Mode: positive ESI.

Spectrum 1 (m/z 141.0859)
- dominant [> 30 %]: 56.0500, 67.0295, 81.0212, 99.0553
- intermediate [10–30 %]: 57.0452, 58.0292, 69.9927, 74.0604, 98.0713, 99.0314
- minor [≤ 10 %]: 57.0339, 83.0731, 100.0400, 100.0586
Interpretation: Low-mass fragments fit 74.0604 C3H8NO+. Eluted at 31 s.

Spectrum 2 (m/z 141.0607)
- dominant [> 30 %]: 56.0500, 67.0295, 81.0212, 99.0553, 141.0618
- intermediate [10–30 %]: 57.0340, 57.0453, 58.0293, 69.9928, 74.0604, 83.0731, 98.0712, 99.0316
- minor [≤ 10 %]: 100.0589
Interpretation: No annotation. Eluted at 41 s.

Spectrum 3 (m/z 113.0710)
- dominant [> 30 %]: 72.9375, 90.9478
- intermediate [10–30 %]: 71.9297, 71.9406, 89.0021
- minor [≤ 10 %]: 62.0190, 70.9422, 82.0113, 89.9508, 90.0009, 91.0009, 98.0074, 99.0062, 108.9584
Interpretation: Ion formula C5H9N2O+; adduct and structure open. This scan alone may not settle the call. Some main peaks are unassigned, so the spectrum may be mixed. Eluted at 47 s.

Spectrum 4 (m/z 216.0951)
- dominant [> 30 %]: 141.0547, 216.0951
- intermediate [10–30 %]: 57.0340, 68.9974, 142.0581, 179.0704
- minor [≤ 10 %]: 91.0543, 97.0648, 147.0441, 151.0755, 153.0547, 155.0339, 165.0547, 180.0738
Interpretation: Likely formula C10H14O5 ([M+H]+, ion C10H15O5+). What was isolated is the M+1 isotope of that ion. Eluted at 49 s.

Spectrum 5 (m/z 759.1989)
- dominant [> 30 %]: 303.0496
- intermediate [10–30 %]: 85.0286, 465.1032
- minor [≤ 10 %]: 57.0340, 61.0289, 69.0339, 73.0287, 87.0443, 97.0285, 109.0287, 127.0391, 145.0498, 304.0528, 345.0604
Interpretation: Tentatively O=c1c(OC2OC(CO)C(O)C(O)C2OC2OCC(O)C(O)C2O)c(-c2ccc(O)c(O)c2)oc2cc(OC3OC(CO)C(O)C(O)C3O)cc(O)c12 or a related isomer (C32H38O21, [M+H]+). Eluted at 50 s.
Annotated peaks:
- 465.1032: C21H21O12+
- 303.0496: C15H11O7+
- 127.0391: C6H7O3+
- 97.0285: C5H5O2+
- 85.0286: C4H5O2+
- 69.0339: C4H5O+
Candidates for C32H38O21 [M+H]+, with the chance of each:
- O=c1c(OC2OC(CO)C(O)C(O)C2OC2OCC(O)C(OC3OC(CO)C(O)C(O)C3O)C2O)c(-c2ccc(O)c(O)c2)oc2cc(O)cc(O)c12: 0.07
- O=c1c(OC2OC(CO)C(O)C(O)C2OC2OCC(O)C(O)C2O)c(-c2ccc(O)c(O)c2)oc2cc(OC3OC(CO)C(O)C(O)C3O)cc(O)c12: 0.04
- other: 0.89

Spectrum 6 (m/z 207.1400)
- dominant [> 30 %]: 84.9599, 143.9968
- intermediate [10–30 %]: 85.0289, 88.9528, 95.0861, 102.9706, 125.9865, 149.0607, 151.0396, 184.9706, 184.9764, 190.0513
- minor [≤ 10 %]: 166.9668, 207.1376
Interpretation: Low-mass fragments fit 95.0861 C7H11+, 85.0289 C4H5O2+. Eluted at 55 s.

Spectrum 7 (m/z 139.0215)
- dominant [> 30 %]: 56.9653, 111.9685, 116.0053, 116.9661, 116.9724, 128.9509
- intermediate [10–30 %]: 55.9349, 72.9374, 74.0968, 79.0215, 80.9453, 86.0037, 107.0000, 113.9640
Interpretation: Unknown. Eluted at 56 s.

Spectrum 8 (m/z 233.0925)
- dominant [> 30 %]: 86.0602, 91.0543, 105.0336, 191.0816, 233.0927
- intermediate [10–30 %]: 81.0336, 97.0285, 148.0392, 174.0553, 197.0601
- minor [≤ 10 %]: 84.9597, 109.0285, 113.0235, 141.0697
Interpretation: Likely formula C12H12N2O3 ([M+H]+, ion C12H13N2O3+). Eluted at 60 s.
Annotated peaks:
- 233.0927: precursor
- 191.0816: C10H11N2O2+
- 174.0553: C10H8NO2+
- 148.0392: C8H6NO2+
- 141.0697: C11H9+
- 113.0235: C5H5O3+
- 109.0285: C6H5O2+
- 105.0336: C7H5O+
- 97.0285: C5H5O2+
- 91.0543: C7H7+
- 86.0602: C4H8NO+
- 81.0336: C5H5O+

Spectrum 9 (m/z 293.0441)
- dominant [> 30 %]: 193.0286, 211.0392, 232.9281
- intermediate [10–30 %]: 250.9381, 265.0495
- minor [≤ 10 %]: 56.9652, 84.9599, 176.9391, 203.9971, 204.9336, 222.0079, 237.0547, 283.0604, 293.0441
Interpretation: Reads as metal adduct ion. Eluted at 67 s.

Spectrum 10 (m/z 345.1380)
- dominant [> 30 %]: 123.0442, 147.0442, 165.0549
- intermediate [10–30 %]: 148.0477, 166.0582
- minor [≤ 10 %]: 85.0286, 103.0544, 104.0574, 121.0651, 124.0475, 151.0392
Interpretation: Low-mass fragments fit 123.0442 C7H7O2+, 121.0651 C8H9O+, 103.0544 C8H7+. Eluted at 69 s.

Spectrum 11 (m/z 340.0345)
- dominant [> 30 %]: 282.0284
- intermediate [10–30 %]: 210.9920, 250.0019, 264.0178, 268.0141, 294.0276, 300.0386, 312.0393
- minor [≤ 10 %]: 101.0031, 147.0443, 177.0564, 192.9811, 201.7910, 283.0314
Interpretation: Precursor loses CO to 312.0393, C5H7NO3 to 210.9920. Eluted at 75 s.

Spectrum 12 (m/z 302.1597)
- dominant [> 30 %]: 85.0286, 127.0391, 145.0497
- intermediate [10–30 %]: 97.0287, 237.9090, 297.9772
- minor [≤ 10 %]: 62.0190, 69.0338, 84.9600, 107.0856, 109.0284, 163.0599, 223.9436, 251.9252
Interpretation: Likely Phenylethyl 2-Glucoside, OCC1OC(OCCc2ccccc2)C(O)C(O)C1O or a close isomer (C14H20O6, [M+NH4]+). Eluted at 83 s.
Annotated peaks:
- 163.0599: C6H11O5+
- 145.0497: C6H9O4+
- 127.0391: C6H7O3+
- 109.0284: C6H5O2+
- 107.0856: C8H11+
- 97.0287: C5H5O2+
- 85.0286: C4H5O2+
- 69.0338: C4H5O+
Candidates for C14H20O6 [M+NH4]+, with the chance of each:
- Phenylethyl 2-Glucoside, OCC1OC(OCCc2ccccc2)C(O)C(O)C1O: 0.89
- other: 0.11

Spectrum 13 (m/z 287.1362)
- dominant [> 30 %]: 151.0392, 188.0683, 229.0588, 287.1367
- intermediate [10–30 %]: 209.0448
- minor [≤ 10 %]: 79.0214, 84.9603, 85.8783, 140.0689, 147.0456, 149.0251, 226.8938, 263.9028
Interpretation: Likely Valylphenylalanine, CC(C)C(N)C(=O)NC(Cc1ccccc1)C(=O)O or a close isomer (C14H20N2O3, [M+Na]+). This ion alone may not settle the call. Eluted at 87 s.
Annotated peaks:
- 287.1367: precursor
- 229.0588: C10H10N2NaO3+
- 188.0683: C9H11NNaO2+
- 151.0392: C8H7O3+
- 140.0689: C5H11NNaO2+

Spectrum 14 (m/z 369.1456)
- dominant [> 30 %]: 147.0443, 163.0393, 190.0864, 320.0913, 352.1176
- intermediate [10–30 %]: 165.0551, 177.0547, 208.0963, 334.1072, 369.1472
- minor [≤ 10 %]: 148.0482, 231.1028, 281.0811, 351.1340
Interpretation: Ion formula probably C20H21N2O5+. This scan alone may not settle the call. Eluted at 87 s.
Annotated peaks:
- 369.1472: precursor
- 352.1176: C20H18NO5+
- 334.1072: C20H16NO4+
- 320.0913: C19H14NO4+
- 281.0811: C17H13O4+
- 231.1028: C14H15O3+
- 208.0963: C11H14NO3+
- 190.0864: C11H12NO2+
- 177.0547: C10H9O3+
- 165.0551: C9H9O3+
- 163.0393: C9H7O3+
- 147.0443: C9H7O2+

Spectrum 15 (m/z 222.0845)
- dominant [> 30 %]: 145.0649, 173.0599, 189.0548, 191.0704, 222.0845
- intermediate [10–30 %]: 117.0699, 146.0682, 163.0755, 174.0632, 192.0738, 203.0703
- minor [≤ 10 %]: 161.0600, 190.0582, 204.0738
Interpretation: Ion formula C12H13O4+; adduct and structure open. What was isolated is the M+1 isotope of that ion. Eluted at 91 s.

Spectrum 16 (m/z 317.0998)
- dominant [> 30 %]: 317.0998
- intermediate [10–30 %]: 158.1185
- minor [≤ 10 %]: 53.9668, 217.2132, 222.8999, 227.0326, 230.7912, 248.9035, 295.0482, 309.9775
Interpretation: Ion formula probably C15H18NaO6+. This ion alone may not settle the call. Eluted at 91 s.

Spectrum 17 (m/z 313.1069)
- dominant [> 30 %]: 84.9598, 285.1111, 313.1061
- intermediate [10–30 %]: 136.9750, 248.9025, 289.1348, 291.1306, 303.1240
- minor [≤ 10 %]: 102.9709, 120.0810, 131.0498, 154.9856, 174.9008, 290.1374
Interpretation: Precursor loses CO to 285.1111. Low-mass fragments fit 120.0810 C8H10N+. Eluted at 101 s.

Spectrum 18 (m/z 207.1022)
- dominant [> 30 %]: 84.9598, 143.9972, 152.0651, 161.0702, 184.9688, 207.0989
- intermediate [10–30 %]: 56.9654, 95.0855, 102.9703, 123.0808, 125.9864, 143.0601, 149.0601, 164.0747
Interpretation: Low-mass fragments fit 123.0808 C8H11O+, 95.0855 C7H11+. Eluted at 102 s.

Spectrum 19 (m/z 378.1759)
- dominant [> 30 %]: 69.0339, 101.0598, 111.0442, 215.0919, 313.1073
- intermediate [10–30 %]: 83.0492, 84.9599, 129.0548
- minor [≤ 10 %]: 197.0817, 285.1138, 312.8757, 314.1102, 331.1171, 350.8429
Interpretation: Ion formula probably C16H28NO9+. Eluted at 102 s.
Annotated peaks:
- 215.0919: C10H15O5+
- 197.0817: C10H13O4+
- 129.0548: C6H9O3+
- 111.0442: C6H7O2+
- 101.0598: C5H9O2+
- 83.0492: C5H7O+
- 69.0339: C4H5O+

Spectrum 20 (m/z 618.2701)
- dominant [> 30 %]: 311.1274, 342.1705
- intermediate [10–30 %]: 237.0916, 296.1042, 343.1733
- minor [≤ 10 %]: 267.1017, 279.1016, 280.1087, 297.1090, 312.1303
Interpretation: Formula candidates: C33H41NNaO9+ (score 0.08, explains 100%). Eluted at 108 s.

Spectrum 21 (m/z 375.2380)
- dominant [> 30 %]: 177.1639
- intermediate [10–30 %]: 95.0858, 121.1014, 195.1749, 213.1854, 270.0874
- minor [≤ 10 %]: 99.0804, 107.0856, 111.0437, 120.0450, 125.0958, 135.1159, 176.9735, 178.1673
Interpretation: Tentatively Tsangane L 3-glucoside, CC1=C(CCC(C)O)C(C)(C)CC(OC2OC(CO)C(O)C(O)C2O)C1 or a related isomer (C19H34O7, [M+H]+). Eluted at 121 s.
Annotated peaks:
- 213.1854: C13H25O2+
- 195.1749: C13H23O+
- 177.1639: C13H21+
- 121.1014: C9H13+
- 107.0856: C8H11+
- 99.0804: C6H11O+
- 95.0858: C7H11+
Candidates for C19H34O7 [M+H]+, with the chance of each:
- Tsangane L 3-glucoside, CC1=C(CCC(C)O)C(C)(C)CC(OC2OC(CO)C(O)C(O)C2O)C1: 0.33
- CC1=C(CCC(C)OC2OC(CO)C(O)C(O)C2O)C(C)(C)CC(O)C1: 0.12
- other: 0.55

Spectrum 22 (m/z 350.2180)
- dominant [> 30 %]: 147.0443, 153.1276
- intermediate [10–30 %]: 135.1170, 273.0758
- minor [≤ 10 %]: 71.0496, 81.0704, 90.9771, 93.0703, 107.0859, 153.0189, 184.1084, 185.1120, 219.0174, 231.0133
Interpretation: Ion formula probably C16H32NO7+. Eluted at 129 s.
Annotated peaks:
- 153.1276: C10H17O+
- 147.0443: C9H7O2+
- 135.1170: C10H15+
- 81.0704: C6H9+

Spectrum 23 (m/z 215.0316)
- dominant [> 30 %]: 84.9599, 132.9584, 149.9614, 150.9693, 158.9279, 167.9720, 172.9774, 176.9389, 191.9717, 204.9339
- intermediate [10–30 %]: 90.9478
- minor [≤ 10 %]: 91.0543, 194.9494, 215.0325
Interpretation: Reads as inorganic or metal-containing ion. Eluted at 135 s.

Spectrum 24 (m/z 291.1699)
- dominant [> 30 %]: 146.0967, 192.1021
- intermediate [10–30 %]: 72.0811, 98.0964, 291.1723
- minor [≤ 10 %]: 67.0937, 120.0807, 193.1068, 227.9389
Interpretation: Likely formula C16H22N2O3 ([M+H]+, ion C16H23N2O3+). Eluted at 136 s.
Annotated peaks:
- 291.1723: precursor
- 192.1021: C11H14NO2+
- 146.0967: C10H12N+
- 120.0807: C8H10N+
- 98.0964: C6H12N+
- 72.0811: C4H10N+

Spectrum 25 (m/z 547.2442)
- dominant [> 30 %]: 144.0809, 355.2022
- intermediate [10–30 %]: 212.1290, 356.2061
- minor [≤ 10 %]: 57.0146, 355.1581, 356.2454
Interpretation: Low-mass fragments fit 144.0809 C10H10N+. Formula candidates: C31H35N2O7+ (score 0.29, explains 96%). Eluted at 137 s.

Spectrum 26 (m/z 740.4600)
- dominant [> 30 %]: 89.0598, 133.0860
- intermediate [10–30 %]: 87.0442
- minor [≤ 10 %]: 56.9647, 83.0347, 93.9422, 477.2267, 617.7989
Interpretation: Likely HO-PEG16-OH, OCCOCCOCCOCCOCCOCCOCCOCCOCCOCCOCCOCCOCCOCCOCCOCCO (C32H66O17, [M+NH4]+). Eluted at 138 s.
Annotated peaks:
- 133.0860: C6H13O3+ from *CCOCCOCCO
- 89.0598: C4H9O2+ from *CCOCCO
- 87.0442: C4H7O2+
Candidates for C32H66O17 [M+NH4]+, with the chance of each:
- HO-PEG16-OH, OCCOCCOCCOCCOCCOCCOCCOCCOCCOCCOCCOCCOCCOCCOCCOCCO: 0.82
- other: 0.18

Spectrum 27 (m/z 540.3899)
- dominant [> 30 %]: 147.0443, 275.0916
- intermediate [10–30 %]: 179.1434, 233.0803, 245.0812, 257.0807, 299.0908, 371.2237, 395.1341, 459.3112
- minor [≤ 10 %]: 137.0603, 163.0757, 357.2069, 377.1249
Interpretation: Ion formula probably C30H54NO7+. Eluted at 146 s.
Annotated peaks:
- 459.3112: C28H43O5+
- 275.0916: C15H15O5+
- 257.0807: C15H13O4+
- 245.0812: C14H13O4+
- 233.0803: C13H13O4+
- 179.1434: C12H19O+
- 163.0757: C10H11O2+
- 147.0443: C9H7O2+
- 137.0603: C8H9O2+

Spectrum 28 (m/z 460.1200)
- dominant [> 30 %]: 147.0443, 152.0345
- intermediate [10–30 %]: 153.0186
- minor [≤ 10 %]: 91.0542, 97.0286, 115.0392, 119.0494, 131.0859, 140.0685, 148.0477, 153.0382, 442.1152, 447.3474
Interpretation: Formula candidates: C17H22N3O12+ (score 0.89, explains 90%). The first would be C17H21N3O12 as [M+H]+. Assuming C17H22N3O12+: fragments: 153.0186 C7H5O4+, 152.0345 C7H6NO3+, 147.0443 C9H7O2+, 119.0494 C8H7O+. Eluted at 155 s.

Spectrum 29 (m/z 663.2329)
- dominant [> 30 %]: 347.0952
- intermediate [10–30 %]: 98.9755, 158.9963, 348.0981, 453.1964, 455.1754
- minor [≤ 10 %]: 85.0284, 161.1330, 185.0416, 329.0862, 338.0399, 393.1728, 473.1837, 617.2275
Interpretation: Formula candidates: C30H39N4O11S+ (score 0.11, explains 91%). Eluted at 172 s.

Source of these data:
MS platform: Q-Exactive plus
Method: MS1 resolution 35K, TOP4
Run type: standard
Dose: concentration level 1
Material: NIH standard mixture
Study: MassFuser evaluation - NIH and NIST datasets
